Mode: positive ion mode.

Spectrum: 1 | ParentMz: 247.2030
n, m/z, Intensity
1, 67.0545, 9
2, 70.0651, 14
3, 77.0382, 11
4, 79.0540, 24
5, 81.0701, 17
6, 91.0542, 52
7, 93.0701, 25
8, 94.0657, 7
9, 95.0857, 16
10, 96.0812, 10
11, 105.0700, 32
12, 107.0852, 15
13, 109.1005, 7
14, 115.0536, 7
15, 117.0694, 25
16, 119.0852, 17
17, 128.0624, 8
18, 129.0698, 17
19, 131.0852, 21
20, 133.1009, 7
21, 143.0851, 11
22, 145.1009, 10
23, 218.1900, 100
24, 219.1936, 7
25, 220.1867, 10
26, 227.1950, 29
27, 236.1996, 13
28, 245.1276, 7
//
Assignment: Small ions: 95.0857 C7H11+, 81.0701 C6H9+, 70.0651 C4H8N+, 67.0545 C5H7+. No confident formula. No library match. tR 382 s.

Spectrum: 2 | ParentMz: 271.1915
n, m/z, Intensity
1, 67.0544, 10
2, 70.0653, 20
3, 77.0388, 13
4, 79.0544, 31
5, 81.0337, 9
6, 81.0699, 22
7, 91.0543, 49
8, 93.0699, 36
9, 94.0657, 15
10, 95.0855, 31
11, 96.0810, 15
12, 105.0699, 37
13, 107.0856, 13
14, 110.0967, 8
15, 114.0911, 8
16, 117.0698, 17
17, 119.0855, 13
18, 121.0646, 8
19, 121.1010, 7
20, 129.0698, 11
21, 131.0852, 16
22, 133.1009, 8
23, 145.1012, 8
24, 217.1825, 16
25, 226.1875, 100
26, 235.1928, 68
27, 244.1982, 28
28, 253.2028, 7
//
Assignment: Small ions: 121.1010 C9H13+, 110.0967 C7H12N+, 107.0856 C8H11+, 96.0810 C6H10N+, 95.0855 C7H11+, 94.0657 C6H8N+, 93.0699 C7H9+, 81.0699 C6H9+, 79.0544 C6H7+, 70.0653 C4H8N+, 67.0544 C5H7+. Commonly read as 70.0653 (proline immonium), though other structures fit. No confident formula. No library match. tR 385 s.

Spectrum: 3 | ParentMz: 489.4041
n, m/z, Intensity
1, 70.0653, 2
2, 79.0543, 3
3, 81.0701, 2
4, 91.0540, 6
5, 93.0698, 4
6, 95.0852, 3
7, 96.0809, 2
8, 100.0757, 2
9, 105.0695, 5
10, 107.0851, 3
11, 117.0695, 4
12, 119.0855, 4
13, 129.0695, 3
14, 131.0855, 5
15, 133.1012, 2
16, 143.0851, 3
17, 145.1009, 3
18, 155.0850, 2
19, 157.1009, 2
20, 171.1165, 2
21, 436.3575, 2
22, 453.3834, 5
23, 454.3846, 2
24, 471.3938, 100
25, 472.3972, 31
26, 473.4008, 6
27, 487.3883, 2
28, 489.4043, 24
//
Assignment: Tentatively 2,29-diaminotriaconta-5,9,11,14,17,20-hexaene-3,8,28-triol, CC(N)C(O)CC=CCC(O)C=CC=CCC=CCC=CCC=CCCCCCCC(O)C(C)N or a related isomer (C30H52N2O3, [M+H]+). tR 390 s.
Annotated peaks: m/z 91.0540 C7H7+ | m/z 93.0698 C7H9+ | m/z 105.0695 C8H9+ | m/z 117.0695 C9H9+ | m/z 131.0855 C10H11+ | m/z 453.3834 C30H49N2O+ (2 H2O lost) | m/z 471.3938 C30H51N2O2+ (H2O lost) | m/z 489.4043 precursor
Chance of each structure for C30H52N2O3 [M+H]+: 2,29-diaminotriaconta-5,9,11,14,17,20-hexaene-3,8,28-triol, CC(N)C(O)CC=CCC(O)C=CC=CCC=CCC=CCC=CCCCCCCC(O)C(C)N: 0.28 | 2,29-diaminotriaconta-4,8,11,14,17,20-hexaene-3,7,28-triol, CC(N)C(O)C=CCC(O)C=CCC=CCC=CCC=CCC=CCCCCCCC(O)C(C)N: 0.11 | CCCCCCC=CCCCC(CNC)C(CCN)C(CCc1ccccc1)C(C(=O)O)C(C)O: 0.03 | something else: 0.58

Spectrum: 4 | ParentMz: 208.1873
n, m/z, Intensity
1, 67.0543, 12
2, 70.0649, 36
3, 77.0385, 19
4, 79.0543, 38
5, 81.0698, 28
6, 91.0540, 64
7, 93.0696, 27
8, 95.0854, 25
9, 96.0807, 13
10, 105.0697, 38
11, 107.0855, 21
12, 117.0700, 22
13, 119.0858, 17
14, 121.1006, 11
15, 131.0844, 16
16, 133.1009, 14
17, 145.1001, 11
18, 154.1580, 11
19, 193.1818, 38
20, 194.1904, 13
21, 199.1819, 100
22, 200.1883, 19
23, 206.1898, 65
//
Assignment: No confident formula. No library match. tR 399 s.

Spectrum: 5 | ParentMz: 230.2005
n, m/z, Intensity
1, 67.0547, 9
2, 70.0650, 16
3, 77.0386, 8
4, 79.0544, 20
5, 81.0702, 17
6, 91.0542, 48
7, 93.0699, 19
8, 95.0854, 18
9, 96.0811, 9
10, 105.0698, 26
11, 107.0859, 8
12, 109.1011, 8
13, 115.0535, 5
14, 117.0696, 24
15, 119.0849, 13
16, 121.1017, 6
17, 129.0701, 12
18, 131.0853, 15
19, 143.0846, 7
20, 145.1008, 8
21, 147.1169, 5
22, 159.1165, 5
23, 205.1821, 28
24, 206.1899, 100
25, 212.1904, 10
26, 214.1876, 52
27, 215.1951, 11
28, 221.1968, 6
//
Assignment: No confident formula. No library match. tR 388 s.

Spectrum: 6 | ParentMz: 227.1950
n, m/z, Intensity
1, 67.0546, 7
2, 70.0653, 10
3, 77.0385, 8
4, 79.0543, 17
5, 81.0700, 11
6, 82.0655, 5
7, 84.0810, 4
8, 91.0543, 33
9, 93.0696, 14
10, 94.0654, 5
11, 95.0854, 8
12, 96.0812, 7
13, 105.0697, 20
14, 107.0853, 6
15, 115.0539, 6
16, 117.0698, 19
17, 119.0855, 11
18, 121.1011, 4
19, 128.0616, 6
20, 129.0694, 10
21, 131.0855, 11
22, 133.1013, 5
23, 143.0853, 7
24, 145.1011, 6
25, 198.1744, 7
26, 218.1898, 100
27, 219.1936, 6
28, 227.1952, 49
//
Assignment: No confident formula. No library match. tR 390 s.

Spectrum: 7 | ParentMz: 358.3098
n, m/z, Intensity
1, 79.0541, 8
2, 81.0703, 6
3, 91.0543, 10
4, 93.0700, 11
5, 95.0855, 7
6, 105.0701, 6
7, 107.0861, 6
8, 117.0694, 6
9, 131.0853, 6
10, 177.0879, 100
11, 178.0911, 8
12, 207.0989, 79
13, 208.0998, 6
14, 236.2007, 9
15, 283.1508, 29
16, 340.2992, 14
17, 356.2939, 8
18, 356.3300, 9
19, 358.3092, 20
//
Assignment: Losses from the precursor: H2O to 340.2992. Small ions: 131.0853 C10H11+, 117.0694 C9H9+, 107.0861 C8H11+, 105.0701 C8H9+, 95.0855 C7H11+, 93.0700 C7H9+, 91.0543 C7H7+, 81.0703 C6H9+, 79.0541 C6H7+. No confident formula. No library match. tR 399 s.

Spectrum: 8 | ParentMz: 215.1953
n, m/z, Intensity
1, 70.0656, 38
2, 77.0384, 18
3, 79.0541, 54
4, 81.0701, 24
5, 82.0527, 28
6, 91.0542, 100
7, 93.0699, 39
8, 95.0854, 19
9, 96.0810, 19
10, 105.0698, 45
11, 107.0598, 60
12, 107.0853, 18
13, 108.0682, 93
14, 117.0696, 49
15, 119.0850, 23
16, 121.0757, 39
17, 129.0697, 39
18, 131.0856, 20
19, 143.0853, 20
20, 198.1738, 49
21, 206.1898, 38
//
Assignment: No confident formula. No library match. tR 389 s.

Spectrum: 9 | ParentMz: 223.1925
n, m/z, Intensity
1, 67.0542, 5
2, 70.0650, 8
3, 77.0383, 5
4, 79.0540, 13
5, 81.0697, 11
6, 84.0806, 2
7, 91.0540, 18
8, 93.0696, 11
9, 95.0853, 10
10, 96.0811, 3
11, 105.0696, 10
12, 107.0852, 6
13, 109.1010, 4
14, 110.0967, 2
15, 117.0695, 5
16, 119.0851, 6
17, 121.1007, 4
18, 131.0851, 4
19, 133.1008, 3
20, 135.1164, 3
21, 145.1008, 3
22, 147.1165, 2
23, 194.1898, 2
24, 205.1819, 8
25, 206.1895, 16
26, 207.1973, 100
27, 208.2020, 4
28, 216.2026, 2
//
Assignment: Small ions: 70.0650 C4H8N+. No confident formula. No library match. tR 400 s.

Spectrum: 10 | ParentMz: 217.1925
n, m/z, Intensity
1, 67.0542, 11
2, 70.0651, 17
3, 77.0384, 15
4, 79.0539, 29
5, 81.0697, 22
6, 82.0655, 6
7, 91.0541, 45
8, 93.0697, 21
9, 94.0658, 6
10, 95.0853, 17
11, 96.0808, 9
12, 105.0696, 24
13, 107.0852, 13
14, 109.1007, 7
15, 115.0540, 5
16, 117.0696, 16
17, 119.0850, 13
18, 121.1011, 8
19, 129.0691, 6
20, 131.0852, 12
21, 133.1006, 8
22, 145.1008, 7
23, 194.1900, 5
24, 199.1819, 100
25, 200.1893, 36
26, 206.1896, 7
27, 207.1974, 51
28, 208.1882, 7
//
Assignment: Losses from the precursor: H2O to 199.1819. Small ions: 109.1007 C8H13+, 95.0853 C7H11+, 81.0697 C6H9+, 70.0651 C4H8N+, 67.0542 C5H7+. Commonly read as 70.0651 (proline immonium), though other structures fit. No confident formula. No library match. tR 400 s.

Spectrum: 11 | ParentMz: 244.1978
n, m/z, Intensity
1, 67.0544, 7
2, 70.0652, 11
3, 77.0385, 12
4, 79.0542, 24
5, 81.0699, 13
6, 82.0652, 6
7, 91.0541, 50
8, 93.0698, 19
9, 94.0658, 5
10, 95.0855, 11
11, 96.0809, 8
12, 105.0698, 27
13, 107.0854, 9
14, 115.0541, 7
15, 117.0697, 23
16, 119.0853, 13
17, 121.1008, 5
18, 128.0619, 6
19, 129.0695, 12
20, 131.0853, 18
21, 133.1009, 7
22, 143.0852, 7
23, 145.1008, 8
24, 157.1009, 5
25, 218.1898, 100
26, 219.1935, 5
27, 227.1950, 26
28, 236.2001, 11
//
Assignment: No confident formula. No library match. tR 388 s.

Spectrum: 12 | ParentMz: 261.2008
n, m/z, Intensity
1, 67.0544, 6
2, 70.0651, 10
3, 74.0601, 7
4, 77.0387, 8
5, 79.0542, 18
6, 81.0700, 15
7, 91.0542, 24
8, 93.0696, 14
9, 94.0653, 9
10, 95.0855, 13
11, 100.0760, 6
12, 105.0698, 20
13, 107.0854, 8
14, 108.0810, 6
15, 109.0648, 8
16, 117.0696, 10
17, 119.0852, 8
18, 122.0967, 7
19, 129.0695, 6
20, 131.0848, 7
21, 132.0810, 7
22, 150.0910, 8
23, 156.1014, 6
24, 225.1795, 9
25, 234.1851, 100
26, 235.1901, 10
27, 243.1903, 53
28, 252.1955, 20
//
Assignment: Losses from the precursor: H2O to 243.1903. Small ions: 74.0601 C3H8NO+, 70.0651 C4H8N+. No confident formula. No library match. tR 380 s.

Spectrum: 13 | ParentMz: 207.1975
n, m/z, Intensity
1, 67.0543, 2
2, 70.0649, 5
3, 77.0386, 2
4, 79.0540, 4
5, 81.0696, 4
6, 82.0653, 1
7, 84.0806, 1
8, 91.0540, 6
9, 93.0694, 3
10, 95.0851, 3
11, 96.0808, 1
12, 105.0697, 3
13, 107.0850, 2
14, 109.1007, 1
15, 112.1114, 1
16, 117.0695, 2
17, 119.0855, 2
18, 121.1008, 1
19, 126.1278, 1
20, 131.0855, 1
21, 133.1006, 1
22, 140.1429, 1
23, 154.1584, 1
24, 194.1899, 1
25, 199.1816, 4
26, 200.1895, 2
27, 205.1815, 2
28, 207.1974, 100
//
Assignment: Small ions: 154.1584 C10H20N+, 140.1429 C9H18N+. No confident formula. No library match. tR 401 s.

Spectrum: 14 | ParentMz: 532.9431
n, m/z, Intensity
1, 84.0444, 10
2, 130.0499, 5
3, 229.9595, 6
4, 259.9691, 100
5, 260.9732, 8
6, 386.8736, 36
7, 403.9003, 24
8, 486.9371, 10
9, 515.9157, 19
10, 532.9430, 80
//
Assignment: Losses from the precursor: NH3 to 515.9157, CH2O2 to 486.9371, C5H7NO3 to 403.9003. Small ions: 130.0499 C5H8NO3+, 84.0444 C4H6NO+. No confident formula. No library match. tR 382 s.

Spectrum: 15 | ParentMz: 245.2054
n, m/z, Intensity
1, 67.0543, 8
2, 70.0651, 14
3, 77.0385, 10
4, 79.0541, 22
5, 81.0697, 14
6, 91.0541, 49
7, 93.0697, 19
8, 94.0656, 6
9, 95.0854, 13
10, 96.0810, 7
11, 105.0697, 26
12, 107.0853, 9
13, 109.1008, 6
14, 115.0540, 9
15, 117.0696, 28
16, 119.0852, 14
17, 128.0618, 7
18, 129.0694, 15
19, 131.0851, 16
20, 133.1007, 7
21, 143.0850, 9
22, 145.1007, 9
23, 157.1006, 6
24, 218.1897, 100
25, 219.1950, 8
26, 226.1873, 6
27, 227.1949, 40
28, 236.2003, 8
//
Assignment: Losses from the precursor: H2O to 227.1949. Small ions: 70.0651 C4H8N+. No confident formula. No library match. tR 394 s.

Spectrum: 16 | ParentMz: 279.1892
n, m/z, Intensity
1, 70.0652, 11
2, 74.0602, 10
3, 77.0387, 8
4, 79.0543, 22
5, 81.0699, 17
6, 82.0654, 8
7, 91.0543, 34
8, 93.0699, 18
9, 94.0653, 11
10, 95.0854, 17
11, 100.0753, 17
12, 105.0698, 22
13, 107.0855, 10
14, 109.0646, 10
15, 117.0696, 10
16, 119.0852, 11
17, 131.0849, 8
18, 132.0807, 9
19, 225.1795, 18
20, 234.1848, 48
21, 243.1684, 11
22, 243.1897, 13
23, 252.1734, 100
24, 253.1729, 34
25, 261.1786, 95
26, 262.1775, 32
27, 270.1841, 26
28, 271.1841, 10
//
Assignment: Losses from the precursor: H2O to 261.1786, 2 H2O to 243.1684. Small ions: 132.0807 C9H10N+, 119.0852 C9H11+, 117.0696 C9H9+, 107.0855 C8H11+, 105.0698 C8H9+, 95.0854 C7H11+, 94.0653 C6H8N+, 93.0699 C7H9+, 91.0543 C7H7+, 82.0654 C5H8N+, 81.0699 C6H9+, 79.0543 C6H7+, 77.0387 C6H5+, 74.0602 C3H8NO+, 70.0652 C4H8N+. Commonly read as 91.0543 (benzyl or tropylium), though other structures fit. No confident formula. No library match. tR 385 s.

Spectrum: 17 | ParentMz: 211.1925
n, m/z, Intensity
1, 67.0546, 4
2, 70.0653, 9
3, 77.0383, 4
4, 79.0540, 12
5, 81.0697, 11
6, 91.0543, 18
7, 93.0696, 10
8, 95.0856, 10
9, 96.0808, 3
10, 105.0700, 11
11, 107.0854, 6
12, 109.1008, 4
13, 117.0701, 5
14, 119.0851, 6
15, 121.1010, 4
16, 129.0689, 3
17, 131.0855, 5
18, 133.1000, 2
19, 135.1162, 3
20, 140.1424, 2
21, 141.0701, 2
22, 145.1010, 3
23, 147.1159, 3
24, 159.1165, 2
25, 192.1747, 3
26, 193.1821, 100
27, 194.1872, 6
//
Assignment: Losses from the precursor: H2O to 193.1821. Small ions: 70.0653 C4H8N+. No confident formula. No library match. tR 394 s.

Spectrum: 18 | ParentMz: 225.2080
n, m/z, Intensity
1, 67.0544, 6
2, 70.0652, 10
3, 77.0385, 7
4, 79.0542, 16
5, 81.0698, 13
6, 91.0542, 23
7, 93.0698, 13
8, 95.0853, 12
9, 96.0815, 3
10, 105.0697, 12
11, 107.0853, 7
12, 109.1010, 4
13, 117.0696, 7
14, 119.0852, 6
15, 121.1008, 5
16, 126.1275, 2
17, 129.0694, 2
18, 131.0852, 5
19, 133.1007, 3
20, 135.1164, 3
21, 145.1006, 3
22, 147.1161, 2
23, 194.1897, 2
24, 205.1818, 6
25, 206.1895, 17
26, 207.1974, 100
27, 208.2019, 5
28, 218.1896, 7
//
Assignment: Losses from the precursor: H2O to 207.1974. Small ions: 70.0652 C4H8N+. No confident formula. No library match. tR 400 s.

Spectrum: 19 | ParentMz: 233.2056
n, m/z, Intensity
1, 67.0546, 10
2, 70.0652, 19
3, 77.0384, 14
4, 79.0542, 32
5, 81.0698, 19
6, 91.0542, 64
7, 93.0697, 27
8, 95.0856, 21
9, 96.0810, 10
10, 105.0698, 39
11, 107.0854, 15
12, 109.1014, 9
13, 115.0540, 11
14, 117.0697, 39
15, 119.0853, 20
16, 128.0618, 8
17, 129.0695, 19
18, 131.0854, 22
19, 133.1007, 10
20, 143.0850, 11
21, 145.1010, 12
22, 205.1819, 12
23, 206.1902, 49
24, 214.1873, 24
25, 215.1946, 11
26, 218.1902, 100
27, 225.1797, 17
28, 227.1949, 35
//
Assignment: Losses from the precursor: H2O to 215.1946. No confident formula. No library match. tR 389 s.

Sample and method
Sample origin: Leucetta (sponge)
Method: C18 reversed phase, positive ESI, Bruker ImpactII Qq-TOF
Setting: Solomon Islands
Material: frozen sponge tissue
Extract: dichloromethane-methanol (1:1)
Study: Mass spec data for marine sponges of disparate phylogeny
Keywords: Marine sponge, Natural products
